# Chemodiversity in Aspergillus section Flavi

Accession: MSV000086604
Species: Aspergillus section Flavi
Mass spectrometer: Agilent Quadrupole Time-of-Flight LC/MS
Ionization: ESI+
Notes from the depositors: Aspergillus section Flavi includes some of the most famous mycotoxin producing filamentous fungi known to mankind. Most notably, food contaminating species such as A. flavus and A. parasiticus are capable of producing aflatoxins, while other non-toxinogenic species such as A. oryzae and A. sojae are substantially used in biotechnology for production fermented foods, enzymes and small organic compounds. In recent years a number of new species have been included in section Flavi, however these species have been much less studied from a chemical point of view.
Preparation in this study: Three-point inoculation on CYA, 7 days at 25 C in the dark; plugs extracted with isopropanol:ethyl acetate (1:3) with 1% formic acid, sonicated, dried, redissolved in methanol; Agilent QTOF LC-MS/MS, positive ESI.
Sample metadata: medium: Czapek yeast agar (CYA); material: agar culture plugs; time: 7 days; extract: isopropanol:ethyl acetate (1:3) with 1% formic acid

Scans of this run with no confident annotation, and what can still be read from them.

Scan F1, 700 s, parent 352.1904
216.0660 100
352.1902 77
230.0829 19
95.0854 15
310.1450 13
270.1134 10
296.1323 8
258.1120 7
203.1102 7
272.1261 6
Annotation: The ion is C22H26NO3+. This scan alone may not settle the call. Estimated probability 0.95.
Annotated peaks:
  352.1902 C22H26NO3+ (precursor)
  270.1134 C16H16NO3+ (C6H10 lost)
  258.1120 C15H16NO3+ (C7H10 lost)
  216.0660 C12H10NO3+ (C10H16 lost)
  95.0854 C7H11+

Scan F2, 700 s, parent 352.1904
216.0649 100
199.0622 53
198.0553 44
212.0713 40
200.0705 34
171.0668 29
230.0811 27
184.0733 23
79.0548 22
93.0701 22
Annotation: Best ion formula, uncertain: C22H26NO3+. Estimated probability 0.81.
Annotated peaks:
  230.0811 C13H12NO3+ (C9H14 lost)
  216.0649 C12H10NO3+ (C10H16 lost)
  212.0713 C13H10NO2+ (C9H16O lost)
  200.0705 C12H10NO2+ (C10H16O lost)
  199.0622 C12H9NO2+•
  198.0553 C12H8NO2+ (C10H18O lost)
  171.0668 C11H9NO+•
  93.0701 C7H9+
  79.0548 C6H7+

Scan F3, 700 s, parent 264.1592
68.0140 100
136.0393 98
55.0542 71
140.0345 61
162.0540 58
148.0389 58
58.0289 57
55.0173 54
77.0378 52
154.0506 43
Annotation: Likely formula C15H21NO3 ([M+H]+, ion C15H22NO3+). Estimated probability 0.91.
Ranked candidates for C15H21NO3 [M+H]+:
  Pyridoxatin, C=CC1CC(C)CC(C)C1c1c(O)ccn(O)c1=O, p=48%
  C=C(C)C1CCC(C)CC1c1c(O)ccn(O)c1=O, p=6%
  CC1CCC2C(C1)c1c(ccn(O)c1=O)OC2(C)C, p=6%
  other, p=40%
Annotated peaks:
  162.0540 C9H8NO2+ (C6H14O lost)
  154.0506 C7H8NO3+ (C8H14 lost)
  148.0389 C8H6NO2+ (C7H16O lost)
  140.0345 C6H6NO3+ (C9H16 lost)
  136.0393 C7H6NO2+ (C8H16O lost)
  77.0378 C6H5+ (C9H17NO3 lost)
  58.0289 C2H4NO+
  55.0542 C4H7+
  55.0173 C3H3O+

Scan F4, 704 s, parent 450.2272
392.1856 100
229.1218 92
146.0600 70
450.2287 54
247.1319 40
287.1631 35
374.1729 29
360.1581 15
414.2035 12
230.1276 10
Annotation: Likely formula C27H31NO5 ([M+H]+, ion C27H32NO5+). Class: Naphthopyrans. Estimated probability 0.84.
Annotated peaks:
  450.2287 C27H32NO5+ (precursor)
  392.1856 C24H26NO4+ (C3H6O lost)
  374.1729 C24H24NO3+ (C3H8O2 lost)
  360.1581 C23H22NO3+ (C4H10O2 lost)
  287.1631 C18H23O3+ (C9H9NO2 lost)
  247.1319 C15H19O3+
  229.1218 C15H17O2+
  146.0600 C9H8NO+

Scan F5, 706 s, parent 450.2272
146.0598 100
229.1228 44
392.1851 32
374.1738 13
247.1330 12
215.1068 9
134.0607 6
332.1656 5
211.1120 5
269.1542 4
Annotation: Likely formula C27H31NO5 ([M+H]+, ion C27H32NO5+). Class: Naphthopyrans. Estimated probability 0.83.
Annotated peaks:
  392.1851 C24H26NO4+ (C3H6O lost)
  374.1738 C24H24NO3+ (C3H8O2 lost)
  332.1656 C22H22NO2+ (C5H10O3 lost)
  269.1542 C18H21O2+ (C9H11NO3 lost)
  247.1330 C15H19O3+
  229.1228 C15H17O2+
  215.1068 C14H15O2+
  211.1120 C15H15O+
  146.0598 C9H8NO+
  134.0607 C8H8NO+

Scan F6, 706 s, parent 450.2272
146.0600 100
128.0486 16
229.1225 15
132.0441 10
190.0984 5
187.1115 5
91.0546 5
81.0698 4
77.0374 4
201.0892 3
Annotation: Best ion formula, uncertain: C27H32NO5+. Estimated probability 0.76.
Annotated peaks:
  229.1225 C15H17O2+
  187.1115 C13H15O+
  146.0600 C9H8NO+
  132.0441 C8H6NO+
  128.0486 C9H6N+
  91.0546 C7H7+
  81.0698 C6H9+

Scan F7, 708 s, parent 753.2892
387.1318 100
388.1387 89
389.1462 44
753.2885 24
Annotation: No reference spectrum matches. Formula: undetermined.

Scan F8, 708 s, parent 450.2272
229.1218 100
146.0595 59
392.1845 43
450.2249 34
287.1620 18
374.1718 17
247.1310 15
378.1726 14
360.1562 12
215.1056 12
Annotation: Best ion formula, uncertain: C27H32NO5+. This scan alone may not settle the call. Estimated probability 0.88.
Annotated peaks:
  450.2249 C27H32NO5+ (precursor)
  392.1845 C24H26NO4+ (C3H6O lost)
  229.1218 C15H17O2+
  215.1056 C14H15O2+
  146.0595 C9H8NO+

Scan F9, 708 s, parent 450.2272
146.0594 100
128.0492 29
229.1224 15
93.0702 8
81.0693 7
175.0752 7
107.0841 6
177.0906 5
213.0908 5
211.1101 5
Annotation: Best ion formula, uncertain: C27H32NO5+. Estimated probability 0.57.
Annotated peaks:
  229.1224 C15H17O2+
  213.0908 C14H13O2+
  177.0906 C11H13O2+
  175.0752 C11H11O2+
  146.0594 C9H8NO+
  128.0492 C9H6N+
  93.0702 C7H9+
  81.0693 C6H9+

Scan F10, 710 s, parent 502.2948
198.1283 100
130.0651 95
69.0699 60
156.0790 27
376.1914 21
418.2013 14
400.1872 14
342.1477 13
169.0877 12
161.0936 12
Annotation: [M+H]+ of C32H39NO4; a weak lead is C=CC(C)(C)c1cccc2[nH]c3c(c12)CC1CCC2(O)C4=CC(=O)C5OC4(CCC2(C)C31C)OC5(C)C or something close to it. Class: Naphthopyrans. Estimated probability 0.59.
Ranked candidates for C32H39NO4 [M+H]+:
  C=CC(C)(C)c1cccc2[nH]c3c(c12)CC1CCC2(O)C4=CC(=O)C5OC4(CCC2(C)C31C)OC5(C)C, p=35%
  beta-Aflatrem, C=CC(C)(C)c1ccc2[nH]c3c(c2c1)CC1CCC2(O)C4=CC(=O)C5OC4(CCC2(C)C31C)OC5(C)C, p=6%
  Paspalitrem A, CC(C)=CCc1ccc2[nH]c3c(c2c1)CC1CCC2(O)C4=CC(=O)C5OC4(CCC2(C)C31C)OC5(C)C, p=4%
  other, p=55%
Annotated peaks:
  418.2013 C26H28NO4+ (C6H12 lost)
  376.1914 C24H26NO3+ (C8H14O lost)
  342.1477 C23H20NO2+ (C9H20O2 lost)
  198.1283 C14H16N+
  169.0877 C12H11N+•
  130.0651 C9H8N+
  69.0699 C5H9+

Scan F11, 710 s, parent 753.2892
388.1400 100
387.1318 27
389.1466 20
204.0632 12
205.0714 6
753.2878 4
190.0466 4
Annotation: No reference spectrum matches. Formula: undetermined.

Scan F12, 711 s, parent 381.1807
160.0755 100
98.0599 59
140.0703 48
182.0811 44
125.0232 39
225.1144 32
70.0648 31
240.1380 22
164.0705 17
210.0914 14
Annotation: Likely formula C22H24N2O4 ([M+H]+, ion C22H25N2O4+). Estimated probability 0.74.
Annotated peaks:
  240.1380 C16H18NO+ (C6H7NO3 lost)
  225.1144 C15H15NO+•
  210.0914 C14H12NO+ (C8H13NO3 lost)
  182.0811 C9H12NO3+ (C13H13NO lost)
  164.0705 C9H10NO2+
  160.0755 C10H10NO+
  140.0703 C7H10NO2+
  125.0232 C6H5O3+
  98.0599 C5H8NO+
  70.0648 C4H8N+

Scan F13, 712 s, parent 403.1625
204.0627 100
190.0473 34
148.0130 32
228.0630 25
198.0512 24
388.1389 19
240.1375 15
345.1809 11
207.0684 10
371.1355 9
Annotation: Likely formula C22H24N2O4 ([M+Na]+, ion C22H24N2NaO4+). This ion alone may not settle the call. Estimated probability 0.70.
Annotated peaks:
  388.1389 C21H21N2NaO4+•
  371.1355 C21H20N2NaO3+ (CH4O lost)
  240.1375 C16H18NO+ (C6H6NNaO3 lost)
  228.0630 C11H11NNaO3+ (C11H13NO lost)
  207.0684 C14H9NO+•
  204.0627 C9H11NNaO3+ (C13H13NO lost)
  190.0473 C8H9NNaO3+
  148.0130 C6H5NaO3+•

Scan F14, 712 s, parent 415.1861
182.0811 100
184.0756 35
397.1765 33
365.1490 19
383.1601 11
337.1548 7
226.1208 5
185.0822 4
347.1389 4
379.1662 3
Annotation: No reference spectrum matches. Formula: undetermined. Losses from the precursor: H2O to 397.1765, CH4O to 383.1601.

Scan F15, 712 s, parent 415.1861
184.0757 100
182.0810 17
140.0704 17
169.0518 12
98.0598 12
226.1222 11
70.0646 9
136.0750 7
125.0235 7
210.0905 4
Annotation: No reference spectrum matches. Formula candidates: C22H27N2O6+ (86% of fragment height). If right, neutral C22H26N2O6, [M+H]+. Under C22H27N2O6+: fragment formulas: 226.1222 C15H16NO+, 210.0905 C14H12NO+, 184.0757 C12H10NO+, 182.0810 C9H12NO3+, 140.0704 C7H10NO2+, 136.0750 C8H10NO+, 125.0235 C6H5O3+, 98.0598 C5H8NO+, 70.0646 C4H8N+.
